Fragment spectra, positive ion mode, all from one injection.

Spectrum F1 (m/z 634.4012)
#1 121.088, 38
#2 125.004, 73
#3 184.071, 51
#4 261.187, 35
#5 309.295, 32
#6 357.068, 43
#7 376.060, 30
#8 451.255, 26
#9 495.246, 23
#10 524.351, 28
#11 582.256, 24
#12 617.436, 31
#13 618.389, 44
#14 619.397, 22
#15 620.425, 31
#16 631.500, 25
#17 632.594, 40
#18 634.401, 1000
Best ion formula, uncertain: C32H61NO9P+. tR 10.9 min.

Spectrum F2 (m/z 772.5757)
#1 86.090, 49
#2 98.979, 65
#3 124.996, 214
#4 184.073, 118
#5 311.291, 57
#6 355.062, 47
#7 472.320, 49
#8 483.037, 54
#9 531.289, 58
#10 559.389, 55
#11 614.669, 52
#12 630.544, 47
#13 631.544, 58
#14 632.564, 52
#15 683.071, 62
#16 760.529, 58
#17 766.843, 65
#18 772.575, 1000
Best ion formula, uncertain: C43H83NO8P+. tR 11.8 min.

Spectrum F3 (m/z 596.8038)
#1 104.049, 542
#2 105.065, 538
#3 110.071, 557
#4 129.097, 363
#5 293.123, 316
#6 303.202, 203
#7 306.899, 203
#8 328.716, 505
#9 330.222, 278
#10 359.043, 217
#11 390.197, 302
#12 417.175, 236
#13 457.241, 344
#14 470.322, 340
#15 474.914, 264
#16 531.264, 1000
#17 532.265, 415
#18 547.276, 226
Small ions: 105.065 C3H9N2O2+, 104.049 C7H6N+. No formula scored well. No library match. tR 6.4 min.

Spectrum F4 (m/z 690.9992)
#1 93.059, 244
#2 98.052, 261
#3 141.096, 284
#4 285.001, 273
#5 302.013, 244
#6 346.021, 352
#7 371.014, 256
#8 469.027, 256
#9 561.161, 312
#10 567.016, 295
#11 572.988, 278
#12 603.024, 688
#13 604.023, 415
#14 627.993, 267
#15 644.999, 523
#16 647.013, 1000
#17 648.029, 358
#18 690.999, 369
Mass differences fit CO2 to 647.013, CH2O2 to 644.999. No formula scored well. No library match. tR 7.6 min.

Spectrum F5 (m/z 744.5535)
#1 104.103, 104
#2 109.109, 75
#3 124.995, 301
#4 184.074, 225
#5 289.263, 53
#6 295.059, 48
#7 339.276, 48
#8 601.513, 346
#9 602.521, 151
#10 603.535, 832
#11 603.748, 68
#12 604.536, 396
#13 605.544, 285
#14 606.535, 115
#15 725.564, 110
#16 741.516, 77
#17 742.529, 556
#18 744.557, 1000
Mass differences fit C2H8NO4P to 603.535. No formula scored well. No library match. tR 9.5 min.

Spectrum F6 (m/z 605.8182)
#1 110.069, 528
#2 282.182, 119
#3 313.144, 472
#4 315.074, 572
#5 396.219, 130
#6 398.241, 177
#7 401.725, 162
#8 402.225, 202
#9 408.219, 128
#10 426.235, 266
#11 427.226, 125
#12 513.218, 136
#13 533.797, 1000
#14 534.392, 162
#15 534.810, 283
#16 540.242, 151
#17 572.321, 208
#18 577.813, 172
No formula scored well. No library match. tR 6.6 min.

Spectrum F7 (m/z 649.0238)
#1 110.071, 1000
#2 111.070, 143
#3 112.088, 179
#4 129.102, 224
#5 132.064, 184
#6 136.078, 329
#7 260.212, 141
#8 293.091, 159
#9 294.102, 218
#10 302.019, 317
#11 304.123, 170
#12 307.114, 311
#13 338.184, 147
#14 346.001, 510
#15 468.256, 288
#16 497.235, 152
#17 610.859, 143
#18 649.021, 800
Small ions: 132.064 C5H10NO3+, 129.102 C6H13N2O+. No formula scored well. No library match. tR 6.3 min.

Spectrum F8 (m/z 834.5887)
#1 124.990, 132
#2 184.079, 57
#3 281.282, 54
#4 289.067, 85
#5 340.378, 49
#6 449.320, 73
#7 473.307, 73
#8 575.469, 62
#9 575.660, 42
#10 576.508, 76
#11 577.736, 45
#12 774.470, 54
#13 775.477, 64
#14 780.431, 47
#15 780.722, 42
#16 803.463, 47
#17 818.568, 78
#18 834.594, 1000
Best ion formula, uncertain: C48H85NO8P+. This scan alone may not settle the call. tR 10.1 min.

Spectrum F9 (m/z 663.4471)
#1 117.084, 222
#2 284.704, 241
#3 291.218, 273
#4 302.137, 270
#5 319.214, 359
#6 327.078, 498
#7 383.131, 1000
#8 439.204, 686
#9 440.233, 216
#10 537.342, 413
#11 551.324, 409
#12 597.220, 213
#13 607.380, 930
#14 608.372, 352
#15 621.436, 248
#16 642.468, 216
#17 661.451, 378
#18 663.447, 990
Best ion formula, uncertain: C42H64O4P+. This spectrum alone may not be enough to confirm it. Some main peaks are unassigned, so the spectrum may be mixed. tR 12.0 min.

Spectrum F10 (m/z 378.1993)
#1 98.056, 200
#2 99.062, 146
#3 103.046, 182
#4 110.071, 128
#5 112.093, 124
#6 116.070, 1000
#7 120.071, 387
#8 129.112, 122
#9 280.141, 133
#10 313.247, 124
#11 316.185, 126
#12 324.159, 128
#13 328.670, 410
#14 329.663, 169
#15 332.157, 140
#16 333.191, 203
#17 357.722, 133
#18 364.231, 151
Mass differences fit C2H6O to 332.157. Small ions: 116.070 C5H10NO2+. No formula scored well. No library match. tR 5.5 min.

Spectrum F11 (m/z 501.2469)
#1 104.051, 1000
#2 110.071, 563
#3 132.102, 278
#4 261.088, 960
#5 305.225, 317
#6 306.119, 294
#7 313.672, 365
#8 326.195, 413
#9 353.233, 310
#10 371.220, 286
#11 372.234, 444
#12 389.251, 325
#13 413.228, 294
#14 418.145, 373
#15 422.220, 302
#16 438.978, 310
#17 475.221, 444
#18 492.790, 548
Small ions: 132.102 C6H14NO2+. No formula scored well. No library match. tR 5.6 min.

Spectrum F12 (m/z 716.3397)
#1 103.049, 161 (C3H7N2O2+)
#2 110.072, 304
#3 112.083, 99
#4 120.079, 1000 (C8H10N+)
#5 129.098, 90
#6 132.096, 113
#7 270.113, 95
#8 274.144, 94 (C16H20NO3+)
#9 283.138, 117 (C12H19N4O4+)
#10 288.171, 103 (C21H22N+)
#11 295.159, 236 (C10H23N4O6+)
#12 327.145, 112
#13 328.172, 123
#14 330.182, 113
#15 381.144, 91 (C21H21N2O5+)
#16 403.195, 92 (C20H27N4O5+)
#17 628.021, 101
#18 638.033, 92
Best ion formula, uncertain: C42H46N5O6+. tR 6.9 min.

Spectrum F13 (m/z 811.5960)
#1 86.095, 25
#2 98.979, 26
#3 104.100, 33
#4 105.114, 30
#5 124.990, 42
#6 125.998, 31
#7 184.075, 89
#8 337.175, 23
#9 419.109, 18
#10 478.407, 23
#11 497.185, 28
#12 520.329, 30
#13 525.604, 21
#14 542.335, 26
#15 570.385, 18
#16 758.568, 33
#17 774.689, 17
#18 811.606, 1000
Best ion formula, uncertain: C46H85NO8P+. What was isolated is the M+1 isotope of that ion. tR 9.3 min.

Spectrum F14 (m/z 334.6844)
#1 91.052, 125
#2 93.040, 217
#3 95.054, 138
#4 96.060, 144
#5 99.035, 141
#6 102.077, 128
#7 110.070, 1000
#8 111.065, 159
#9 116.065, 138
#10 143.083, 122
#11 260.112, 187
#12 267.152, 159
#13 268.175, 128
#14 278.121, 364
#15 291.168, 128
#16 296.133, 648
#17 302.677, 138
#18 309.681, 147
Small ions: 111.065 C4H7N4+, 110.070 C5H8N3+. Often a marker: 110.070 (histidine immonium); isomers are possible. No formula scored well. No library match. tR 5.7 min.

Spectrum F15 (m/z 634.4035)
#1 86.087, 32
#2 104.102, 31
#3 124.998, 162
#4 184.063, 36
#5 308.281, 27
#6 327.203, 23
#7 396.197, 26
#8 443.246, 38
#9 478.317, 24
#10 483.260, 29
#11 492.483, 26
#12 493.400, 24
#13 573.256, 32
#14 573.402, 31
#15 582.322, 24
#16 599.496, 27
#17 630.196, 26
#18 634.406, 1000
Best ion formula, uncertain: C32H61NO9P+. tR 10.4 min.

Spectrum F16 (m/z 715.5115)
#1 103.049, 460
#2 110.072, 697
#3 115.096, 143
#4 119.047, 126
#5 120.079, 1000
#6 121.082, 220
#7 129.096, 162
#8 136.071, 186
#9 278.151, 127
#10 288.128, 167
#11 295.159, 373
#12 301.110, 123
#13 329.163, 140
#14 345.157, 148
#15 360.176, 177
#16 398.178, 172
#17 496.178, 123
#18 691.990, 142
Small ions: 120.079 C8H10N+, 115.096 C4H11N4+, 103.049 C3H7N2O2+. Often a marker: 120.079 (phenylalanine immonium); isomers are possible. No formula scored well. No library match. tR 6.8 min.

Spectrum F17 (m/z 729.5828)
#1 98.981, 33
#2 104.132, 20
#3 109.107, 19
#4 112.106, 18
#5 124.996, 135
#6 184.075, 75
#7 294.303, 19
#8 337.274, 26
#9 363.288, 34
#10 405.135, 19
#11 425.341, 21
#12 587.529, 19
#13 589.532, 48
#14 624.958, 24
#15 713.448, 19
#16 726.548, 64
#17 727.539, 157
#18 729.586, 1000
Best ion formula, uncertain: C41H82N2O6P+. tR 9.1 min.

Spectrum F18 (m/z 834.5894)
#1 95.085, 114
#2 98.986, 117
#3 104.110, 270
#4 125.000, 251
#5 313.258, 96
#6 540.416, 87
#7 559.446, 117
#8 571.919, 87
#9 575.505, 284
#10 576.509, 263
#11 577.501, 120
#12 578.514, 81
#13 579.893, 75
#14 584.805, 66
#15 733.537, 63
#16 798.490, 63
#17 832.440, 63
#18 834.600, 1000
Best ion formula, uncertain: C46H86NNaO8P+. tR 9.5 min.

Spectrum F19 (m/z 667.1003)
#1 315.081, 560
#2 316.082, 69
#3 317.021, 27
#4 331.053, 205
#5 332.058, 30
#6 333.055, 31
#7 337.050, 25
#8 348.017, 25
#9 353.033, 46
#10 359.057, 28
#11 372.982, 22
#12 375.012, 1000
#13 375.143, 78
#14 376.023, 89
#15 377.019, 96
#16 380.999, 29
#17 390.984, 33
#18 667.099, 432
Candidate ion formulas, none certain: C28H28O17P+ (97% of fragment height). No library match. tR 1.6 min.

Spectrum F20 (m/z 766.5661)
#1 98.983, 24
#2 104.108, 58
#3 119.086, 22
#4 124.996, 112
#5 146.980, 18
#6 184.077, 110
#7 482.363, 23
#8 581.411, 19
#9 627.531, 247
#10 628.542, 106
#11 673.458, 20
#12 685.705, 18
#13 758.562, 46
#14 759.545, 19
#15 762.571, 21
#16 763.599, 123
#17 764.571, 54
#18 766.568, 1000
Best ion formula, uncertain: C44H81NO7P+. This scan alone may not settle the call. tR 11.1 min.

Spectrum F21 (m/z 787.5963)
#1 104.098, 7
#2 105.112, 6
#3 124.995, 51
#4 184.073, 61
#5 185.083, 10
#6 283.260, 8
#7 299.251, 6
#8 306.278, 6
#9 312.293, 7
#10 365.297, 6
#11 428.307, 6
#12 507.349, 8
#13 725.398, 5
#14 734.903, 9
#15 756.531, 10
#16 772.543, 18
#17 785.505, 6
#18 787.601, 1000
Best ion formula, uncertain: C44H85NO8P+. What was isolated is the M+1 isotope of that ion. tR 11.3 min.

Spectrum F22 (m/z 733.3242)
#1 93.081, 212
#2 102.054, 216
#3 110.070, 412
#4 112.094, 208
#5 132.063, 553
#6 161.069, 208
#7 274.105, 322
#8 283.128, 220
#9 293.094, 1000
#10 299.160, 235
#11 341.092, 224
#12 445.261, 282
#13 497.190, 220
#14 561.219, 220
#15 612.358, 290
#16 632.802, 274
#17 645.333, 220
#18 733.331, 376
Small ions: 110.070 C5H8N3+, 102.054 C4H8NO2+. Often a marker: 110.070 (histidine immonium); isomers are possible. No formula scored well. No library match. tR 6.1 min.

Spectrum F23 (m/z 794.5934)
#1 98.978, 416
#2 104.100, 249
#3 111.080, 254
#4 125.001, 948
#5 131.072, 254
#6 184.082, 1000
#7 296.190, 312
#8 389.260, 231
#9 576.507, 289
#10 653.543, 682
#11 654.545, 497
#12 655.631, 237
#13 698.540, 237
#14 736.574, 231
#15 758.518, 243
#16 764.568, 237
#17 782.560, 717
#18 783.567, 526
Small ions: 111.080 C7H11O+. No formula scored well. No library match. tR 10.4 min.

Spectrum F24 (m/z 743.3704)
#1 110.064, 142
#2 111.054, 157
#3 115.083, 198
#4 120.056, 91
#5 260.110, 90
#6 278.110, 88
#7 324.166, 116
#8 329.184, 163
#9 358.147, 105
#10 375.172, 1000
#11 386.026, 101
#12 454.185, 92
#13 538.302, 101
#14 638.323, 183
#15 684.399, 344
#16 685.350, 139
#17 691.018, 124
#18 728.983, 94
Small ions: 111.054 C5H7N2O+. No formula scored well. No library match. tR 6.5 min.

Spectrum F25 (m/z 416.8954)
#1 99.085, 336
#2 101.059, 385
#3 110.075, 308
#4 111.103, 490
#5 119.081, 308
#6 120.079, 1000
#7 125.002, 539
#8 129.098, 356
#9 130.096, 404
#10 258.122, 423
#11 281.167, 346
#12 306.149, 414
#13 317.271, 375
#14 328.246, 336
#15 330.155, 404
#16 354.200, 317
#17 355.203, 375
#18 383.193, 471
Small ions: 130.096 C5H12N3O+, 119.081 C4H11N2O2+. No formula scored well. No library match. tR 5.5 min.

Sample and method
Sample origin: Homo sapiens
MS platform: micrOTOF-Q II
Dataset: Study on the metabolomics and lipidomics approach of cells infected by SARS-CoV-2 virus
Tags: mass spectrometry, metabolomics, lipidomics, SARS-CoV-2
